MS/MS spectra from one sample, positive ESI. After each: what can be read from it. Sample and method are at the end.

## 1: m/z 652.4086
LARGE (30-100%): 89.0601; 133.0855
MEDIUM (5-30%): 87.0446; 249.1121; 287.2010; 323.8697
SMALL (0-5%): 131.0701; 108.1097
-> Likely HO-PEG14-OH, OCCOCCOCCOCCOCCOCCOCCOCCOCCOCCOCCOCCOCCOCCO (C28H58O15, [M+NH4]+). Likely class: Organooxygen compounds. It comes off at 450 s.
Assigned peaks: 87.0446 = C4H7O2+; 89.0601 = C4H9O2+ from *CCOCCO; 131.0701 = C6H11O3+; 133.0855 = C6H13O3+ from *CCOCCOCCO; 249.1121 = C14H17O4+; 287.2010 = C19H27O2+
Candidates for C28H58O15 [M+NH4]+, with the chance of each: HO-PEG14-OH, OCCOCCOCCOCCOCCOCCOCCOCCOCCOCCOCCOCCOCCOCCO, p=0.84; something else, p=0.16

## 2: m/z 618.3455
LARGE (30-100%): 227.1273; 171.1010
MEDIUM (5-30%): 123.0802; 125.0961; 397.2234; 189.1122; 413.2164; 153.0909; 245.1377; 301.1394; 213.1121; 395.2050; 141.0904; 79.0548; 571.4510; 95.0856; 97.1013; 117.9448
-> Ion formula probably C30H52NO12+. This ion alone may not settle the call. It comes off at 540 s.
Assigned peaks: 79.0548 = C6H7+; 95.0856 = C7H11+; 97.1013 = C7H13+; 123.0802 = C8H11O+; 125.0961 = C8H13O+; 141.0904 = C8H13O2+; 153.0909 = C9H13O2+; 171.1010 = C9H15O3+; 189.1122 = C9H17O4+; 213.1121 = C11H17O4+; 227.1273 = C12H19O4+; 245.1377 = C12H21O5+; 395.2050 = C21H31O7+; 397.2234 = C21H33O7+; 413.2164 = C21H33O8+

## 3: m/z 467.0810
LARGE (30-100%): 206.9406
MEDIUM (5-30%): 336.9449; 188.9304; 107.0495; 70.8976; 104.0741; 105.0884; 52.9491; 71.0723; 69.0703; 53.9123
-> Likely inorganic or metal-containing ion. It comes off at 540 s.

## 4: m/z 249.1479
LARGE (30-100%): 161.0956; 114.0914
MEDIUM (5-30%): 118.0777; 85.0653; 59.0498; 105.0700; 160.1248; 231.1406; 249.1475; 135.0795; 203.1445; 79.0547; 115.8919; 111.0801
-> Likely formula C15H20O3 ([M+H]+, ion C15H21O3+). It comes off at 516 s.
Assigned peaks: 59.0498 = C3H7O+; 79.0547 = C6H7+; 85.0653 = C5H9O+; 105.0700 = C8H9+; 111.0801 = C7H11O+; 118.0777 = C9H10+•; 135.0795 = C9H11O+; 161.0956 = C11H13O+ loss of C4H8O2; 249.1475 = C15H21O3+ (precursor)

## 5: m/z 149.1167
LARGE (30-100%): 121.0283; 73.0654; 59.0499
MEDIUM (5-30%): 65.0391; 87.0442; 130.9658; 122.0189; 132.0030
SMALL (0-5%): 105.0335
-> Ion formula probably C7H17O3+. This ion alone may not settle the call. It comes off at 419 s.
Assigned peaks: 59.0499 = C3H7O+ loss of C4H10O2; 65.0391 = C5H5+ loss of C2H12O3; 73.0654 = C4H9O+ loss of C3H8O2; 87.0442 = C4H7O2+ loss of C3H10O

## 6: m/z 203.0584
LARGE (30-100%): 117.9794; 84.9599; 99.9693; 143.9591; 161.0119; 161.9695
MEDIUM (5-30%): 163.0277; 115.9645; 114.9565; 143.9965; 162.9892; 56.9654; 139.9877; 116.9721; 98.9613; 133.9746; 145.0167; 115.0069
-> Precursor loses C3H6 to 161.0119. It comes off at 855 s.

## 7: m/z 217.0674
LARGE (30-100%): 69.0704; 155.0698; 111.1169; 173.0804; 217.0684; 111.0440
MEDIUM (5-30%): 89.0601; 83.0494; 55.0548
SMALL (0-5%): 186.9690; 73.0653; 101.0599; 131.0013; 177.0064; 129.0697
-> Likely formula C7H14O6 ([M+Na]+, ion C7H14NaO6+). It comes off at 96 s.

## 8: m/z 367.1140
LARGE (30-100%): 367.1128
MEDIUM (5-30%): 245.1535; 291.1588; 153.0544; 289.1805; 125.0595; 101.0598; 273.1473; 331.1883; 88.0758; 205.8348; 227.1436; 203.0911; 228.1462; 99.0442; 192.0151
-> Composition C19H20NaO6+; not identified further. This ion alone may not settle the call. It comes off at 471 s.

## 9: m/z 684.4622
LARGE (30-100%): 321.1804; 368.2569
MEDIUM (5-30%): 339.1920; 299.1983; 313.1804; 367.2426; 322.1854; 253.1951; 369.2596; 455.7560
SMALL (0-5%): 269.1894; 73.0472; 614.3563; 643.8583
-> Candidate ion formulas, none certain: C35H67NNaO10+ 0.20. It comes off at 564 s.

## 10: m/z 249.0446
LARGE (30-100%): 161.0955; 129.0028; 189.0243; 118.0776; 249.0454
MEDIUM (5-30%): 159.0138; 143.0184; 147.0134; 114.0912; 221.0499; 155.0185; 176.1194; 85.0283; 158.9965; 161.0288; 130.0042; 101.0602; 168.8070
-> Precursor loses C2H4O2 to 189.0243. Fragments with one fitting formula: 101.0602 C5H9O2+. It comes off at 94 s.

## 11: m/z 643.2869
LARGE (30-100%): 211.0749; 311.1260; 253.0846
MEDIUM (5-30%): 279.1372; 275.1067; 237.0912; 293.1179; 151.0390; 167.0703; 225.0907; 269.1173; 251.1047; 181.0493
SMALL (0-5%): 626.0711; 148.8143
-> Candidate ion formulas, none certain: C30H47N2O11S+ 0.08. It comes off at 489 s.

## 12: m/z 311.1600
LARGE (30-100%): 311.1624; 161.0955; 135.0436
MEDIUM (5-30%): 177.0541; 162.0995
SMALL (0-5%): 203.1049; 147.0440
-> Candidate ion formulas, none certain: C15H23N2O5+ 0.17; C18H24NaO3+ 0.08. It comes off at 680 s.

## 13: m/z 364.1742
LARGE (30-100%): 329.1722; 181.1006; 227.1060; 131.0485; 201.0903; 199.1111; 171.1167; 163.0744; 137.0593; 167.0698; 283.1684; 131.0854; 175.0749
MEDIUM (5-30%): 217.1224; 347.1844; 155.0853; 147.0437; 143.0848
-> Composition C19H26NO6+; not identified further. Likely class: Prenol lipids. It comes off at 492 s.
Assigned peaks: 131.0485 = C9H7O+; 131.0854 = C10H11+; 137.0593 = C8H9O2+; 143.0848 = C11H11+; 147.0437 = C9H7O2+; 155.0853 = C12H11+; 163.0744 = C10H11O2+; 167.0698 = C9H11O3+; 171.1167 = C13H15+; 175.0749 = C11H11O2+; 181.1006 = C14H13+; 199.1111 = C14H15O+; 201.0903 = C13H13O2+; 217.1224 = C14H17O2+; 227.1060 = C15H15O2+

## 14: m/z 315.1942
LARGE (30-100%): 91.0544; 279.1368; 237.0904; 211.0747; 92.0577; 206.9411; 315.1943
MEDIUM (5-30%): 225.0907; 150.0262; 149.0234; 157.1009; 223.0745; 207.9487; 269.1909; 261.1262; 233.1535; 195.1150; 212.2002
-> Composition C20H27O3+; not identified further. Some main peaks are unassigned, so the spectrum may be mixed. It comes off at 491 s.

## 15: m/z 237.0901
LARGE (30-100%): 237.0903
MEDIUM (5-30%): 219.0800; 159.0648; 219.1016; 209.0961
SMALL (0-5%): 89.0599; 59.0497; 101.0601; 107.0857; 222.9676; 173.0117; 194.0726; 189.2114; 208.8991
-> Ion formula probably C16H13O2+. It comes off at 482 s.

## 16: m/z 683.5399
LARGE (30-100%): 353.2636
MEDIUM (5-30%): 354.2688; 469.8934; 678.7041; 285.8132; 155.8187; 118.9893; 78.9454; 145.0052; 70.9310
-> Probably MG 16:0, C19H38O4, as [2M+Na]+. This ion alone may not settle the call. It comes off at 670 s.
Assigned peaks: 353.2636 = C19H38NaO4+

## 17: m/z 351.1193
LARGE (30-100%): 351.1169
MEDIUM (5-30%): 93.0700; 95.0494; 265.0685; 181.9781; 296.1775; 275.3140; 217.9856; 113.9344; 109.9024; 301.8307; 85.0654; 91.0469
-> Composition C19H20NaO5+; not identified further. This ion alone may not settle the call. It comes off at 480 s.

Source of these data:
Organisms in the study include: Bacteria, Fungi
Instrument: Q Exactive Plus
Setting: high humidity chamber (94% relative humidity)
Material: building material coupon swab
Study: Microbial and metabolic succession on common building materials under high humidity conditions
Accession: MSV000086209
